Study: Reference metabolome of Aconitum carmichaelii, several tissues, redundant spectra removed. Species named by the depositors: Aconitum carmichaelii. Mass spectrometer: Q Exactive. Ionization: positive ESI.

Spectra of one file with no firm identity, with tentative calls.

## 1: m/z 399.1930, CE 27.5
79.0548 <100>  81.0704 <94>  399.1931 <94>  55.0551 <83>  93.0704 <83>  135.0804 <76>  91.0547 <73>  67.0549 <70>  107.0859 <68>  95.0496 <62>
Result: Fragments with one fitting formula: 107.0859 C8H11+, 95.0496 C6H7O+, 93.0704 C7H9+, 91.0547 C7H7+, 81.0704 C6H9+, 79.0548 C6H7+, 67.0549 C5H7+. Often a marker: 91.0547 (benzyl or tropylium); isomers are possible. Formula: undetermined. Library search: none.

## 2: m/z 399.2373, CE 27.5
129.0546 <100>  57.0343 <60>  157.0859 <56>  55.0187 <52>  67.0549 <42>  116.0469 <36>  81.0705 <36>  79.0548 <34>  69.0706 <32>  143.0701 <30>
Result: C21H35O7+; most likely C21H34O7 as [M+H]+. No structure assigned. (p = 0.78).
Fragment ions: 55.0187: C3H3O+; 57.0343: C3H5O+; 67.0549: C5H7+; 69.0706: C5H9+; 79.0548: C6H7+; 81.0705: C6H9+; 129.0546: C6H9O3+; 143.0701: C7H11O3+; 157.0859: C8H13O3+

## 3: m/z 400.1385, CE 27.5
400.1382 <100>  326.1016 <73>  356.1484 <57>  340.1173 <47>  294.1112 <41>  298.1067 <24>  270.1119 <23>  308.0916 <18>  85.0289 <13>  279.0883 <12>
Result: C21H22NO7+; most likely C21H21NO7 as [M+H]+. No structure assigned. (p = 0.72).
Ranked candidates for C21H21NO7 [M+H]+: COCc1cc(=O)c(O)c(C(CC(=O)OC)c2cc3ccc(C)cc3[nH]c2=O)o1 (0.14); COC(=O)CC(c1oc(C)cc(=O)c1O)c1cc2ccc(OC)cc2n(C)c1=O (0.09); CCN1C(=O)C2(OC(C)=C(C(C)=O)C(C(=O)OC)=C2C(=O)OC)c2ccccc21 (0.05); COCc1cc(=O)c(O)c(C(CC(=O)OC)c2cc3ccccc3n(C)c2=O)o1 (0.03); none of these (0.69)
Fragment ions: 85.0289: C4H5O2+; 270.1119: C16H16NO3+ loss of C5H6O4; 279.0883: C17H13NO3+•; 294.1112: C15H18O6+•; 298.1067: C17H16NO4+ loss of C4H6O3; 308.0916: C18H14NO4+ loss of C3H8O3; 326.1016: C18H16NO5+ loss of C3H6O2; 340.1173: C19H18NO5+ loss of C2H4O2; 356.1484: C20H22NO5+ loss of CO2; 400.1382: precursor

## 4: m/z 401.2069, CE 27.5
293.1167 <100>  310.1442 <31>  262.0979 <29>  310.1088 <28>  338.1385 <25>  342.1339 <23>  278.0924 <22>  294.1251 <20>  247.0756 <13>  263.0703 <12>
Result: Losses from the precursor: C3H9N to 342.1339, C3H9NO2 to 310.1442. Formula: undetermined. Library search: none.

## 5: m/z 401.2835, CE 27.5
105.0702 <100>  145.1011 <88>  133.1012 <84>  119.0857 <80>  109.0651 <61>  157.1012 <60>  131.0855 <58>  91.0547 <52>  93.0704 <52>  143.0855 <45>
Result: Ranked ion formulas (unconfirmed): C29H37O+ (100% of fragment height). Under C29H37O+: main product ions: 157.1012 C12H13+, 145.1011 C11H13+, 143.0855 C11H11+, 133.1012 C10H13+, 131.0855 C10H11+, 119.0857 C9H11+, 109.0651 C7H9O+, 105.0702 C8H9+, 93.0704 C7H9+, 91.0547 C7H7+. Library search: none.

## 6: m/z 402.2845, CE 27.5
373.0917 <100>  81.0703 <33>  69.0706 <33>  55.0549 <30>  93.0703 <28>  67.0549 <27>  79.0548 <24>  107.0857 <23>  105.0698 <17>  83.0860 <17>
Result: C21H40NO6+; most likely C21H36O6 as [M+NH4]+. No structure assigned. (p = 0.90).
Fragment ions: 55.0549: C4H7+; 67.0549: C5H7+; 69.0706: C5H9+; 79.0548: C6H7+; 81.0703: C6H9+; 83.0860: C6H11+; 93.0703: C7H9+; 105.0698: C8H9+; 107.0857: C8H11+

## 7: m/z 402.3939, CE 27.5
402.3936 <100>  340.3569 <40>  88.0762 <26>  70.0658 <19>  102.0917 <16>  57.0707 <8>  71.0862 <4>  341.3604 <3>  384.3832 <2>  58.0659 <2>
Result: Tentatively 2-[2-(2-hydroxyethoxy)ethyl-octadecylamino]ethanol, CCCCCCCCCCCCCCCCCCN(CCO)CCOCCO or a related isomer (C24H51NO3, [M+H]+). Likely class: Organonitrogen compounds. (p = 0.64).
Ranked candidates for C24H51NO3 [M+H]+: 2-[2-(2-hydroxyethoxy)ethyl-octadecylamino]ethanol, CCCCCCCCCCCCCCCCCCN(CCO)CCOCCO (0.64); none of these (0.36)
Fragment ions: 57.0707: C4H9+; 58.0659: C3H8N+; 70.0658: C4H8N+; 71.0862: C5H11+; 88.0762: C4H10NO+; 102.0917: C5H12NO+; 340.3569: C22H46NO+ loss of C2H6O2; 384.3832: C24H50NO2+ loss of H2O; 402.3936: precursor

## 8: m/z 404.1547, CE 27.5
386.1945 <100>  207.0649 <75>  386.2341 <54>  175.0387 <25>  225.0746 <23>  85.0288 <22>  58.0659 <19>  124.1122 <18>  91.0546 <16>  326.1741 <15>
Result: C17H26NO10+; most likely C17H22O10 as [M+NH4]+. No structure assigned. (p = 0.99).
Ranked candidates for C17H22O10 [M+NH4]+: Sinapic acid O-glucoside, COc1cc(C=CC(=O)O)cc(OC)c1OC1OC(CO)C(O)C(O)C1O (0.42); Sinapoylhexoside, COc1cc(C=CC(=O)OC2OC(CO)C(O)C(O)C2O)cc(OC)c1O (0.20); none of these (0.38)
Fragment ions: 85.0288: C4H5O2+; 91.0546: C7H7+; 175.0387: C10H7O3+; 207.0649: C11H11O4+ loss of C6H15NO6

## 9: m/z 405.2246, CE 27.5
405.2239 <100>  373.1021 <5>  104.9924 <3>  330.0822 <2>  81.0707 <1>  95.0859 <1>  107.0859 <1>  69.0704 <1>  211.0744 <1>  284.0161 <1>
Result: Best ion formula, uncertain: C21H34NaO6+.

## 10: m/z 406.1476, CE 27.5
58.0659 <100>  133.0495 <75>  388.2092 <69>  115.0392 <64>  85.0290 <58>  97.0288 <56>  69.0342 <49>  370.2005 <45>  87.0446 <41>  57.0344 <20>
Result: Fragments with one fitting formula: 115.0392 C5H7O3+, 97.0288 C5H5O2+, 87.0446 C4H7O2+, 85.0290 C4H5O2+, 69.0342 C4H5O+. Formula: undetermined. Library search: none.

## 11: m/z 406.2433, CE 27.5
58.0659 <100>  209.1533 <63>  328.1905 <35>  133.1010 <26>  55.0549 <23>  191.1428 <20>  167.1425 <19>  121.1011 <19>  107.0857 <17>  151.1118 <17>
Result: Fragments with one fitting formula: 151.1118 C10H15O+, 133.1010 C10H13+, 121.1011 C9H13+, 107.0857 C8H11+, 58.0659 C3H8N+, 55.0549 C4H7+. Formula: undetermined. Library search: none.

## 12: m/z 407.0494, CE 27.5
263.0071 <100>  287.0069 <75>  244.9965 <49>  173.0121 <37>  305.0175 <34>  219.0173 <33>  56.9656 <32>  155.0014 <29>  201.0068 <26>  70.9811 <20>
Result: Losses from the precursor: C6H10O5 to 244.9965. Ranked ion formulas (unconfirmed): C12H15N4O10S+ (83% of fragment height). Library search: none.

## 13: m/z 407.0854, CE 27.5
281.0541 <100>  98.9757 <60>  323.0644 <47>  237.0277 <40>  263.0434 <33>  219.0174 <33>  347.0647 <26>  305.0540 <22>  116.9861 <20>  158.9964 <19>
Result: Losses from the precursor: C2H4O2 to 347.0647. Formula: undetermined. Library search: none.

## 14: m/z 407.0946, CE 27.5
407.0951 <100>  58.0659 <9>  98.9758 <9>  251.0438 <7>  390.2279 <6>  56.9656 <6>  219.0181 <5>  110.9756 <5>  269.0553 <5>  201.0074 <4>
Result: Fragments with one fitting formula: 58.0659 C3H8N+. Formula: undetermined. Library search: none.

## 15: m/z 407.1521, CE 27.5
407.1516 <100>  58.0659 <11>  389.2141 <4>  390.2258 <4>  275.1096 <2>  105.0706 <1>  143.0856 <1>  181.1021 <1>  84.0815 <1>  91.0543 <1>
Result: Losses from the precursor: C5H8O4 to 275.1096. Fragments with one fitting formula: 143.0856 C11H11+, 105.0706 C8H9+, 91.0543 C7H7+, 84.0815 C5H10N+. Formula: undetermined. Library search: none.
